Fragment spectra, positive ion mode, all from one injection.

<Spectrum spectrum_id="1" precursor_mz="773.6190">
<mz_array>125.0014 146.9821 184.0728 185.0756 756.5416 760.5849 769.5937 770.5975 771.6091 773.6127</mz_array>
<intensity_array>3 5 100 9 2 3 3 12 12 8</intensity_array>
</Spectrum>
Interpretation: Probably SM 38:2;O3, C43H85N2O7P, as [M+H]+. A better scan would help confirm this. RT = 11.6 min

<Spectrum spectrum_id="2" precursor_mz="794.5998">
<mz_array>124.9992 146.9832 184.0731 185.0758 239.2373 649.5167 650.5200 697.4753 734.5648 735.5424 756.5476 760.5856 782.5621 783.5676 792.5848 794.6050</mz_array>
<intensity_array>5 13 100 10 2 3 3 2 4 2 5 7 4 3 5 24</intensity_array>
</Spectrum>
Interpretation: Likely formula C46H84NO7P ([M+H]+, ion C46H85NO7P+). A better scan would help confirm this. RT = 11.6 min

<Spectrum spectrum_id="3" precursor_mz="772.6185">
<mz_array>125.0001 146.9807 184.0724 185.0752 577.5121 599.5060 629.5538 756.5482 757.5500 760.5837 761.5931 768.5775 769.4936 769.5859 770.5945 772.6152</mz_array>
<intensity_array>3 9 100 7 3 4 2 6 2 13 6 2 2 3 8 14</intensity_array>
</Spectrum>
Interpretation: A weak lead: PC O-36:2, C44H86NO7P, [M+H]+. A better scan would help confirm this. RT = 12.1 min

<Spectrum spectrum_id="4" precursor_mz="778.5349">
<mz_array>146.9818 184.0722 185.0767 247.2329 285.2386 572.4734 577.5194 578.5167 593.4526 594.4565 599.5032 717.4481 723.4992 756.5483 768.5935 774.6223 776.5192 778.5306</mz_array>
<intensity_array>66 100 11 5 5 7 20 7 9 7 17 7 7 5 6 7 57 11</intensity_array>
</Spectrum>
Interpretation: Likely formula C44H76NO8P ([M+H]+, ion C44H77NO8P+). Class: Glycerophospholipids. RT = 12.3 min.
Annotated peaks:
  m/z 577.5194 C37H69O4+
  m/z 578.5167 C36H68NO4+
  m/z 599.5032 C39H67O4+
  m/z 723.4992 C41H72O8P+ (C3H5N lost)
  m/z 778.5306 precursor

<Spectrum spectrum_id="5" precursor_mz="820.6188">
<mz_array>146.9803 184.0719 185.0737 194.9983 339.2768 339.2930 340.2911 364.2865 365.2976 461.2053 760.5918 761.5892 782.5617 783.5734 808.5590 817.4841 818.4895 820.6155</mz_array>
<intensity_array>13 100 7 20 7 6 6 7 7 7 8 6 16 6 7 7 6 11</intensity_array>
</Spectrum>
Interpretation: Probably PC O-40:6, C48H86NO7P, as [M+H]+. A better scan would help confirm this. RT = 12.3 min.
Annotated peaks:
  m/z 364.2865 C22H38NO3+
  m/z 760.5918 C46H83NO5P+ (C2H4O2 lost)
  m/z 761.5892 C46H82O6P+ (C2H5NO lost)

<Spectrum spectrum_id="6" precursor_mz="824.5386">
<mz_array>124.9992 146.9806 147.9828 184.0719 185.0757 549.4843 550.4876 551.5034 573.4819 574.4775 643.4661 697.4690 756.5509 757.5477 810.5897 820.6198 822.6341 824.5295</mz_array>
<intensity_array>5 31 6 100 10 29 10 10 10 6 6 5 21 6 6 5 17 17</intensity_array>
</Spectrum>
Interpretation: Ion formula probably C45H79NO10P+. RT = 11.9 min.
Annotated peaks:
  m/z 551.5034 C35H67O4+

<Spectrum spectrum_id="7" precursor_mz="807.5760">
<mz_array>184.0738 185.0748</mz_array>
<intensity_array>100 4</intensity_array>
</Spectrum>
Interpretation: Ion formula probably C46H81NO8P+. The selected precursor is its M+1 isotope peak. RT = 11.6 min

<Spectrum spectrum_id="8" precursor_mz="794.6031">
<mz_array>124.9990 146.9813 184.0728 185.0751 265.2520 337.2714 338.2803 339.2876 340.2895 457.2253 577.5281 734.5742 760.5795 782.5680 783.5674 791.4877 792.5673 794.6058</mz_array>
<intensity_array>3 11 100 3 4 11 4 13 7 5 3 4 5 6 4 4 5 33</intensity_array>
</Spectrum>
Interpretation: Likely formula C46H84NO7P ([M+H]+, ion C46H85NO7P+). RT = 12.2 min.
Annotated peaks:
  m/z 337.2714 C21H37O3+
  m/z 338.2803 C17H41NO3P+
  m/z 339.2876 C21H39O3+
  m/z 794.6058 precursor

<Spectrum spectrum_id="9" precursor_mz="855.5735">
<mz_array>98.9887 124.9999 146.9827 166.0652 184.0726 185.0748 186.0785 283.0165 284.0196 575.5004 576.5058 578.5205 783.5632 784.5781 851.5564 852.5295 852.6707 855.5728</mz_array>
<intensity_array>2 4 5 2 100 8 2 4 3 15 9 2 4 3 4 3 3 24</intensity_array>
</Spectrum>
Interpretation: Probably PC 42:10, C50H80NO8P, as [M+H]+. The selected precursor is its M+1 isotope peak. RT = 12.0 min

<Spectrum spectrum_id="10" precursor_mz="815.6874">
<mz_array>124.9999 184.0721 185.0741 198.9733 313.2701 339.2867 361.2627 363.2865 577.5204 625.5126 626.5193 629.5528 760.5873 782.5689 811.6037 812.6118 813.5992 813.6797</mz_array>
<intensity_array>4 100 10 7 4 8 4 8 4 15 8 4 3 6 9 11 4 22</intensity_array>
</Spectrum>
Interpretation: A weak lead: SM 42:2;O2, C47H93N2O6P, [M+H]+. The selected precursor is its M+2 isotope peak. RT = 12.3 min

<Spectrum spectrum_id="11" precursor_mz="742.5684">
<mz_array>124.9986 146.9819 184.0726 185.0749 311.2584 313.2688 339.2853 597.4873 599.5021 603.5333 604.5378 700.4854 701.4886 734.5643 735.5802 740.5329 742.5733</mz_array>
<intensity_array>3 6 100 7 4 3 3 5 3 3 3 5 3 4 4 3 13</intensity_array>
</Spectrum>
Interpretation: Ion formula probably C42H81NO7P+. A better scan would help confirm this. RT = 12.2 min

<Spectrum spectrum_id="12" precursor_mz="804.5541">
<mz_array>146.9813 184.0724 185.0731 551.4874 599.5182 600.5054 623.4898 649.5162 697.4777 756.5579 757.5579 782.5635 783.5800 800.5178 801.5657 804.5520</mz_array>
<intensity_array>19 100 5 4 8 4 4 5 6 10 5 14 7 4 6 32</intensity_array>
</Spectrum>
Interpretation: Likely formula C46H78NO8P ([M+H]+, ion C46H79NO8P+). Class: Glycerophospholipids. A better scan would help confirm this. RT = 11.8 min.
Annotated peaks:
  m/z 697.4777 C39H70O8P+
  m/z 804.5520 precursor

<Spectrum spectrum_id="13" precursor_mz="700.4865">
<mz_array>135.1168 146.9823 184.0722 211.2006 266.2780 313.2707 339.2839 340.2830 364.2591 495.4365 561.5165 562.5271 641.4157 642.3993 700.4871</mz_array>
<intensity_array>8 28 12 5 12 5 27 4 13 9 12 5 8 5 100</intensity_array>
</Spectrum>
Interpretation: Ion formula C38H71NO8P+; adduct and structure open. Class: Glycerophospholipids. A better scan would help confirm this. RT = 12.2 min.
Annotated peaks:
  m/z 135.1168 C10H15+
  m/z 313.2707 C19H37O3+
  m/z 340.2830 C20H38NO3+
  m/z 364.2591 C18H39NO4P+
  m/z 641.4157 C35H62O8P+ (C3H9N lost)
  m/z 700.4871 precursor

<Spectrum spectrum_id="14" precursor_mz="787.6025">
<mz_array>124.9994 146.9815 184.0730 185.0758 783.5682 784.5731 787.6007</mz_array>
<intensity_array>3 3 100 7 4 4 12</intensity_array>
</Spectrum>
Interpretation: Ion formula probably C44H85NO8P+. Class: Glycerophospholipids. The selected precursor is its M+1 isotope peak. RT = 12.1 min

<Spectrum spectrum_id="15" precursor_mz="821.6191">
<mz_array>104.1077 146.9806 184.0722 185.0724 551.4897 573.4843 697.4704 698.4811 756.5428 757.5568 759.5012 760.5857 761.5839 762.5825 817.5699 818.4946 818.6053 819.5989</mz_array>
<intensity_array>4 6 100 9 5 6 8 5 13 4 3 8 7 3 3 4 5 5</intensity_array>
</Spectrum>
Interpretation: Probably PC O-40:6, C48H86NO7P, as [M+H]+. The selected precursor is its M+1 isotope peak. RT = 11.7 min

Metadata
Organism or sample type: Homo sapiens
Instrument: maXis
This injection: extract: ethyl acetate:methanol:water 2:2:1; clinical group: cystic fibrosis; material: lung tissue
Title: Cystic Fibrosis Human lung tissue
Tags: cystic fibrosis, human tissue, lung
